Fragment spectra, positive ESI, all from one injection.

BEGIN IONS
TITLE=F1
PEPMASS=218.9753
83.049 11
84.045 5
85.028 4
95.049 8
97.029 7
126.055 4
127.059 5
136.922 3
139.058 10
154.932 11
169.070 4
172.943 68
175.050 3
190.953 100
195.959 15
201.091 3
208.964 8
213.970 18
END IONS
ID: Reads as inorganic or metal-containing ion. Estimated probability 0.80. RT 0.9 min.

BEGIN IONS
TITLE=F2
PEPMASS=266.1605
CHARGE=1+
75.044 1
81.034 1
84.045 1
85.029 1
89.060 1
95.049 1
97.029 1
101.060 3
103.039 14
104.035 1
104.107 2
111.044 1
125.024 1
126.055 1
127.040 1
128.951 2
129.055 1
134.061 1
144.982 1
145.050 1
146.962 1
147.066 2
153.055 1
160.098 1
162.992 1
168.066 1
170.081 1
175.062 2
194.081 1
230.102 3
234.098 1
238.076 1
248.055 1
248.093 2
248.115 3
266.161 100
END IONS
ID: Losses from the precursor: C6H10O5 to 104.107. Low-mass fragments fit 104.107 C5H14NO+, 103.039 C4H7O3+, 101.060 C5H9O2+, 75.044 C3H7O2+. Ranked ion formulas (unconfirmed): C11H24NO6+ 0.19. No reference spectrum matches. RT 0.9 min.

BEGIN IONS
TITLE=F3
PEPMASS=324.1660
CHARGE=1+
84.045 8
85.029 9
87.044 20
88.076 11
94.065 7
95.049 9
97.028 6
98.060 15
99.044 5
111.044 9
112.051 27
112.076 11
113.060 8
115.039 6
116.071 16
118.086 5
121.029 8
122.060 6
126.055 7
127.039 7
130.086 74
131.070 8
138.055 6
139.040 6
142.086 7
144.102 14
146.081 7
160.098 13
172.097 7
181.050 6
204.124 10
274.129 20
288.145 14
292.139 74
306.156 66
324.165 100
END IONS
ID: Losses from the precursor: H2O to 306.156, CH4O to 292.139, 2 H2O to 288.145, C6H12O6 to 144.102. C13H26NO8+; most likely C13H25NO8 as [M+H]+. No structure assigned. This scan alone may not settle the call. Estimated probability 0.87. RT 0.9 min.

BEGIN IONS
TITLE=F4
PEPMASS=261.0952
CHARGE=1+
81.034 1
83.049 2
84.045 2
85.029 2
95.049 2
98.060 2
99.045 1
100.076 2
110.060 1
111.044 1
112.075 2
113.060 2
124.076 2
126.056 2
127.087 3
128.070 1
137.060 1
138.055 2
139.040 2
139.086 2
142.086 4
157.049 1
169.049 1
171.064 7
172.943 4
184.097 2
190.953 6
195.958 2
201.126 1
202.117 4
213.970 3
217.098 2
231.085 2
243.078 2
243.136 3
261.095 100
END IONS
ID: Losses from the precursor: CH2O to 231.085. Best ion formula, uncertain: C9H18NaO7+. This scan alone may not settle the call. RT 0.9 min.

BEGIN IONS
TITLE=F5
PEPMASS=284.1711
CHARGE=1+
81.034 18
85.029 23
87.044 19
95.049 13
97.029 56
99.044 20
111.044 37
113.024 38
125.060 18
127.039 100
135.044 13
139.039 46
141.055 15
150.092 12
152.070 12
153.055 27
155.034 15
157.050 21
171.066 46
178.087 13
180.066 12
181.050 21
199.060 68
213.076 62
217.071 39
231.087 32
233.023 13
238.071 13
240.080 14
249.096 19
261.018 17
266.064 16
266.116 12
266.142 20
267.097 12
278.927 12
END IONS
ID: Formula: undetermined. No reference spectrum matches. RT 0.9 min.

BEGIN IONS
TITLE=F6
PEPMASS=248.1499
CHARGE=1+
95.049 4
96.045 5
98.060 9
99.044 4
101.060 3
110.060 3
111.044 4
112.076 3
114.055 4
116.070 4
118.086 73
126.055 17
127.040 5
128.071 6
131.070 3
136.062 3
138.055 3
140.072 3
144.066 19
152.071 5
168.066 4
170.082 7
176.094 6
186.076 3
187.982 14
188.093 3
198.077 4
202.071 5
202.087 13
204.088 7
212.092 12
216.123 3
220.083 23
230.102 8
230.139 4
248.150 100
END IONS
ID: Low-mass fragments fit 144.066 C6H10NO3+, 128.071 C6H10NO2+, 118.086 C5H12NO2+, 99.044 C5H7O2+, 98.060 C5H8NO+. Formula: undetermined. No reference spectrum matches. RT 0.9 min.

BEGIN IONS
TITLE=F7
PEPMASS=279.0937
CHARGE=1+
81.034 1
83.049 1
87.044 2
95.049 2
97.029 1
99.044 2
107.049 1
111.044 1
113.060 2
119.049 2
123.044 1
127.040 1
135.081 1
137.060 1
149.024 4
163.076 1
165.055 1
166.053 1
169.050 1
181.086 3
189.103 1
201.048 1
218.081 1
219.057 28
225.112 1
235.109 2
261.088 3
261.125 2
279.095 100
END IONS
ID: Best ion formula, uncertain: C18H16OP+. RT 0.9 min.

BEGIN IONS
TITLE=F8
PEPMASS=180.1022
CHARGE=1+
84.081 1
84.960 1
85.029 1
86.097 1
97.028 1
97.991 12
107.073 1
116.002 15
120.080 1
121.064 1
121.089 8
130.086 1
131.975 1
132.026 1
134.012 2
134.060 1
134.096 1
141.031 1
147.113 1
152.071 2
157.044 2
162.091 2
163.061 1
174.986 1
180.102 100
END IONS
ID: Losses from the precursor: H2O to 162.091, C2H4 to 152.071. Best ion formula, uncertain: C10H14NO2+. RT 0.9 min.

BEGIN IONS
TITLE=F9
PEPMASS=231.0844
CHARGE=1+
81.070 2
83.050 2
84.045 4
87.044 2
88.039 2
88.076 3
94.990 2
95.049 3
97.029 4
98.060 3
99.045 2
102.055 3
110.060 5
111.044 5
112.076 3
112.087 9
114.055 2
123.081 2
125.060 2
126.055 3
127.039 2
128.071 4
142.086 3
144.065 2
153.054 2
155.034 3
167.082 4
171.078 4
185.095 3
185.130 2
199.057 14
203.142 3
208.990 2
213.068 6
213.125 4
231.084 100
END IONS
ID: Losses from the precursor: CH4O to 199.057. Ion formula C8H16NaO6+; adduct and structure open. This scan alone may not settle the call. RT 1.0 min.

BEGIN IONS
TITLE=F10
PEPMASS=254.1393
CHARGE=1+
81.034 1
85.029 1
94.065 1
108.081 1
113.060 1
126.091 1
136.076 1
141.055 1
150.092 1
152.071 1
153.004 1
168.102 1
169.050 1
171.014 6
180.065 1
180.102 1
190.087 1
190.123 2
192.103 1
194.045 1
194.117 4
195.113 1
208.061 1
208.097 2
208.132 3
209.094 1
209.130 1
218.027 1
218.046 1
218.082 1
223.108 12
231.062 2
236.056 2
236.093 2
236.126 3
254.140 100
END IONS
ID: Losses from the precursor: C2H6O to 208.097, C2H4O2 to 194.117, CH2O2 + H2O to 190.123. Best ion formula, uncertain: C13H20NO4+. This scan alone may not settle the call. RT 1.0 min.

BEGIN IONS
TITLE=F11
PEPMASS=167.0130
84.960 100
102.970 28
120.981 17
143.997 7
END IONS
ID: Reads as inorganic or metal-containing ion. Estimated probability 0.80. RT 1.0 min.

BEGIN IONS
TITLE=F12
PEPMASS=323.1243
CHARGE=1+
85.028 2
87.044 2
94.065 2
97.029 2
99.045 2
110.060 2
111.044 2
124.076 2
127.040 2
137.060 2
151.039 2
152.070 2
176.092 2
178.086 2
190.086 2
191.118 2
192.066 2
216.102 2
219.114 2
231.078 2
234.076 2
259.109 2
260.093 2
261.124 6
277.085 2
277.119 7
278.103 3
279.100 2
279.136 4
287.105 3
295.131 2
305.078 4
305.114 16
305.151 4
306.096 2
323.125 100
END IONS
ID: Losses from the precursor: H2O to 305.114, CO2 to 279.136, CH3NO to 278.103, CH2O2 to 277.119. Ion formula C15H19N2O6+; adduct and structure open. This scan alone may not settle the call. Estimated probability 0.96. RT 1.0 min.

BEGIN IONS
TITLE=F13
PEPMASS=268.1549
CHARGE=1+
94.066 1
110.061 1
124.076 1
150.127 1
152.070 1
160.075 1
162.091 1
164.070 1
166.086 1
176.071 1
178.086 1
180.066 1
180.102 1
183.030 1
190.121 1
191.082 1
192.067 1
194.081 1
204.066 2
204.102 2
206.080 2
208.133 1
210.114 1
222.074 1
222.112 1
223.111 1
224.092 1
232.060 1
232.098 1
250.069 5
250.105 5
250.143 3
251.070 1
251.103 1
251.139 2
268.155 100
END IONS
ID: Losses from the precursor: C2H6O to 222.112, C2H4O2 to 208.133. Best ion formula, uncertain: C14H22NO4+. RT 1.1 min.

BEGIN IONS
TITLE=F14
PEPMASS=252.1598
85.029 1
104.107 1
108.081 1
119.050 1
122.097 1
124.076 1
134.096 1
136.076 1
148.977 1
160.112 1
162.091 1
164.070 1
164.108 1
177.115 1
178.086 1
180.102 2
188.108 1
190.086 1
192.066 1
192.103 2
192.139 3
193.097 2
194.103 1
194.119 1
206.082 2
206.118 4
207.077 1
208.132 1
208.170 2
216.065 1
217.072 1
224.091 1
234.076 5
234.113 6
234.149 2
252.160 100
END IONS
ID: Losses from the precursor: H2O to 234.149, CO2 to 208.170, C2H6O to 206.118, C2H4O2 to 192.139. Best ion formula, uncertain: C14H22NO3+. This scan alone may not settle the call. Estimated probability 0.86. RT 1.1 min.

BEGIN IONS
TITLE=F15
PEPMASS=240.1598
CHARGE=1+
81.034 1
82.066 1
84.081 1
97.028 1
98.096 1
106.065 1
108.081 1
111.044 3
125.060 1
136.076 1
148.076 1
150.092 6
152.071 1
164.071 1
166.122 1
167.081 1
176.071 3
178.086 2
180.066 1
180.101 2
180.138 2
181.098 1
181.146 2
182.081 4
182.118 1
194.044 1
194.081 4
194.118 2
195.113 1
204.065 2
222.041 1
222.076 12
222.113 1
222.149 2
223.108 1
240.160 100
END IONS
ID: Losses from the precursor: H2O to 222.149, C2H6O to 194.118, C2H4O2 to 180.138. Ion formula C13H22NO3+; adduct and structure open. This scan alone may not settle the call. Estimated probability 0.94. RT 1.1 min.

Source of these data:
Source given for the study: environmental samples
MS platform: Q Exactive
Extract: solid phase extraction (PPL), methanol
Method: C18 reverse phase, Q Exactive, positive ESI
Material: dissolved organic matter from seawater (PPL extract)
Title: Lab ETNP 2017 and 2018
